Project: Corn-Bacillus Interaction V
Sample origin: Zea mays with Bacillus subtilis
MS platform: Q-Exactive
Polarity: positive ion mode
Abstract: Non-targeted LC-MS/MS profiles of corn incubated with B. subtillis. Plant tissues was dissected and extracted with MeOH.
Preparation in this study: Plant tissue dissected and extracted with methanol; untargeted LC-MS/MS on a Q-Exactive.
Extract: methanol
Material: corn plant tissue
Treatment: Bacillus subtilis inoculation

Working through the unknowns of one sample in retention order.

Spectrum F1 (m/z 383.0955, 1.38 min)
Dominant (above 50% of base peak): 185.0421 [C6H10NaO5+ loss of C9H10O5],383.0945 [C15H20NaO10+ precursor] | Major (15-50%): 221.0423 [C9H10NaO5+ loss of C6H10O5],339.0448 | Minor (4-15%): 186.0477,213.0102,222.0486,307.8002,357.0534 | Trace (below 4%): 100.1393,140.0697,151.0763 [C9H11O2+],192.1002,255.0234,339.0095
Assignment: Likely formula C15H20O10 ([M+Na]+, ion C15H20NaO10+). Confidence 0.79.
Chance of each structure for C15H20O10 [M+Na]+: Benzoic acid + 1O, 2MeO, O-Hex, COc1cc(C(=O)OC2OC(CO)C(O)C(O)C2O)cc(OC)c1O: 0.07 | Glucosyringic acid, COc1cc(C(=O)O)cc(OC)c1OC1OC(CO)C(O)C(O)C1O: 0.05 | none of these: 0.88

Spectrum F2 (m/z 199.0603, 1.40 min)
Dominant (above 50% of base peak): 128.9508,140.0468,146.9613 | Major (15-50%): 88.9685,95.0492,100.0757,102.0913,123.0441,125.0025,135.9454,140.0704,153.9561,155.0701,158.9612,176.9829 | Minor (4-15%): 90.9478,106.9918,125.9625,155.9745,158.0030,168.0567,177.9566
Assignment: Composition C9H11O5+; not identified further. Much of the strong signal is not assigned to this ion.

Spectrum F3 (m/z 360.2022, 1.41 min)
Dominant (above 50% of base peak): 183.0288 [C8H7O5+ loss of C9H23NO2] | Major (15-50%): 85.0286 [C4H5O2+],102.0914 [C5H12NO+],145.0496 [C6H9O4+],360.2020 [C17H30NO7+ precursor] | Minor (4-15%): 97.0296,123.1183,127.0390 [C6H7O3+],140.0485,155.0703 [C8H11O3+],163.0392 [C9H7O3+ loss of C8H23NO4],165.0205,181.0523,199.0607 [C9H11O5+ loss of C8H19NO2] | Trace (below 4%): 81.0706,86.0971,91.0395,97.0238,99.0450,109.0293,123.0451,140.0692
Assignment: Ion formula probably C17H30NO7+. A better scan would help confirm this. Confidence 0.79.

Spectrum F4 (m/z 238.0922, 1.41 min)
Dominant (above 50% of base peak): 87.0441 [C4H7O2+ loss of C4H9NO5],105.0546 [C4H9O3+ loss of C4H7NO4] | Major (15-50%): 89.0606 [C4H9O2+ loss of C4H7NO5],103.0755 [C5H11O2+ loss of C3H5NO5],120.0809 | Minor (4-15%): 84.9604,85.1027,90.9773,95.0861 [C7H11+ loss of CH5NO7],133.0869 [C6H13O3+ loss of C2H3NO4],139.0033,155.9761,161.0463,163.0758,207.0519,221.0675 | Trace (below 4%): 88.0483
Assignment: Likely formula C8H12O7 ([M+NH4]+, ion C8H16NO7+). Confidence 0.75.

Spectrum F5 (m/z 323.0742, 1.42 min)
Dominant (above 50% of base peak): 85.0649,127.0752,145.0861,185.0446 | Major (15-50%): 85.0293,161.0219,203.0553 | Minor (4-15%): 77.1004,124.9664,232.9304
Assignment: Precursor loses C6H10O5 to 161.0219. Small ions: 145.0861 C7H13O3+, 127.0752 C7H11O2+, 85.0649 C5H9O+. No formula scored well. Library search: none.

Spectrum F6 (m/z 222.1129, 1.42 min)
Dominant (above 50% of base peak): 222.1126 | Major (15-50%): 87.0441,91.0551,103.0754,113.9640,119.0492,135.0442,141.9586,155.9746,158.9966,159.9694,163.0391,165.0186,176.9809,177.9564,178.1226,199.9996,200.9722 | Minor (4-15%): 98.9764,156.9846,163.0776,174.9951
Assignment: Composition C12H16NO3+; not identified further.

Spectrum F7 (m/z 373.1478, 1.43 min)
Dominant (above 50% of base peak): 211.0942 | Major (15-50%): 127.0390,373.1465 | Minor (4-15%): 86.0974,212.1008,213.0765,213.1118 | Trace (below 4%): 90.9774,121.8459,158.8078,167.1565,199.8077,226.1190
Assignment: Precursor loses C6H10O5 to 211.0942. Small ions: 127.0390 C6H7O3+. No formula scored well. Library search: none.

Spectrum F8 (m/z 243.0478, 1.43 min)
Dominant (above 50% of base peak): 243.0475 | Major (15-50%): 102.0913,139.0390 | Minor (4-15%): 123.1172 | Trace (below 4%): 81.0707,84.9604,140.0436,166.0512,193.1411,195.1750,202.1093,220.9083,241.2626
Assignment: Ion formula probably C8H12NaO7+. This ion alone may not settle the call.

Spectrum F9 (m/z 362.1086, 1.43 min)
Dominant (above 50% of base peak): 183.0288 [C8H7O5+ loss of C6H13NO5] | Major (15-50%): 85.0285 [C4H5O2+],145.0499 [C6H9O4+] | Minor (4-15%): 97.0294 [C5H5O2+],127.0404,149.0240 [C8H5O3+],165.0204,184.0324 | Trace (below 4%): 86.0324,91.0397,99.0448,109.0294,165.0565,179.9693,204.9357,209.7901,219.0199,232.9316,237.0307,250.9411,265.0311,338.9173
Assignment: Likely formula C14H16O10 ([M+NH4]+, ion C14H20NO10+). Confidence 0.74.
Chance of each structure for C14H16O10 [M+NH4]+: O=C(O)c1cc(OC2OC(CO)C(O)C(O)C2O)cc(C(=O)O)c1: 0.30 | none of these: 0.70

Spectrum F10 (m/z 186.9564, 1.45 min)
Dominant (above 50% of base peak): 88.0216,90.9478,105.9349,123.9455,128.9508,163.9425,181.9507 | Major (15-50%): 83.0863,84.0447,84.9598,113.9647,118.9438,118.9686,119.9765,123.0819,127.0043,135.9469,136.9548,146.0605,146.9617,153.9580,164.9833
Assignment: Reads as inorganic or metal-containing ion. Confidence 0.80.

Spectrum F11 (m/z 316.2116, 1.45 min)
Dominant (above 50% of base peak): 216.1232 [C10H18NO4+ loss of C6H12O],316.2114 [C16H30NO5+ precursor] | Major (15-50%): 137.0598 [C8H9O2+ loss of C8H21NO3],139.0391 [C7H7O3+ loss of C9H23NO2],159.0654 [C7H11O4+ loss of C9H19NO],176.0919 [C7H14NO4+ loss of C9H16O] | Minor (4-15%): 84.0809 [C5H10N+],85.0649 [C5H9O+],99.0441 [C5H7O2+],102.0914 [C5H12NO+],115.0391 [C5H7O3+],121.0283 [C7H5O2+ loss of C9H25NO3],123.1170 [C9H15+ loss of C7H15NO5],217.1266 | Trace (below 4%): 81.0699,85.0285,138.0635,144.0659,149.0598,155.0683,160.0684,177.0950
Assignment: Tentatively COC(=O)CCC(=O)OCCN1C(C)(C)CC(O)CC1(C)C (C16H29NO5, [M+H]+). Confidence 0.63.
Chance of each structure for C16H29NO5 [M+H]+: COC(=O)CCC(=O)OCCN1C(C)(C)CC(O)CC1(C)C: 0.63 | C=C(CC(=O)OC)OOCCN1C(C)(C)CC(O)CC1(C)C: 0.06 | COC(=O)CCC(=O)OCCN1C(C)(C)CCC(O)C1(C)C: 0.03 | none of these: 0.28

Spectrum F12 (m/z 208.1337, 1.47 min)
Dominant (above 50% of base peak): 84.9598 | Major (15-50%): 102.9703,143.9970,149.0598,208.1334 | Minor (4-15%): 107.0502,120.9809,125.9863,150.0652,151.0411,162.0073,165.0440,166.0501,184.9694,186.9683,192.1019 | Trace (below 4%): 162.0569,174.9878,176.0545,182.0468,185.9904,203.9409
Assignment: Ion formula probably C12H18NO2+. Much of the strong signal is not assigned to this ion.

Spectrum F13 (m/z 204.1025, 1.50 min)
Dominant (above 50% of base peak): 147.0441 [C9H7O2+ loss of C3H7N],204.1020 [C12H14NO2+ precursor] | Major (15-50%): 139.9822 | Minor (4-15%): 84.9605,85.0293 [C4H5O2+ loss of C8H9N],109.0660,123.0804 [C8H11O+ loss of C4H3NO],128.9523,141.9801,146.0600 [C9H8NO+ loss of C3H6O],146.9632,148.0475,150.0310,151.0410,151.0775,163.9404,169.0881,181.9512,188.0705 [C11H10NO2+ loss of CH4] | Trace (below 4%): 81.0706,131.0500,141.0276
Assignment: Likely formula C12H13NO2 ([M+H]+, ion C12H14NO2+). Confidence 0.78.
Chance of each structure: N-cyclopropyl-3-(4-hydroxyphenyl)prop-2-enamide, O=C(C=Cc1ccc(O)cc1)NC1CC1 as [M+H]+: 0.46 | 3-(4-hydroxyphenyl)-N-prop-2-enylprop-2-enamide, C=CCNC(=O)C=Cc1ccc(O)cc1 as [M+H]+: 0.04 | 3-(4-hydroxyphenyl)-N-[(2R)-2-hydroxypropyl]prop-2-enamide, CC(O)CNC(=O)C=Cc1ccc(O)cc1 as [M+H-H2O]+: 0.04 | none of these: 0.46

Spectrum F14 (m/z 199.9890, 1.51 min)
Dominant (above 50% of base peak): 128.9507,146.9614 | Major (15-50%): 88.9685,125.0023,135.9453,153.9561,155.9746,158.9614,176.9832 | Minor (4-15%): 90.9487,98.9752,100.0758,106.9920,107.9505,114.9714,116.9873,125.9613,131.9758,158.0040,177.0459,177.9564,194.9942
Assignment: Reads as inorganic or metal-containing ion. Confidence 0.80.

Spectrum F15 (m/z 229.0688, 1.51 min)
Dominant (above 50% of base peak): 197.0423 [C7H10NaO5+ loss of CH4O] | Major (15-50%): 84.9604,164.9839,229.0684 [C8H14NaO6+ precursor] | Minor (4-15%): 95.0864,116.0719,147.0455,163.9422,170.0822,178.0392,185.0595,197.0131,198.0477,200.9203,211.1288,218.9316 | Trace (below 4%): 81.0342
Assignment: Ion formula probably C8H14NaO6+. The call may need more than this one scan. Confidence 0.79.
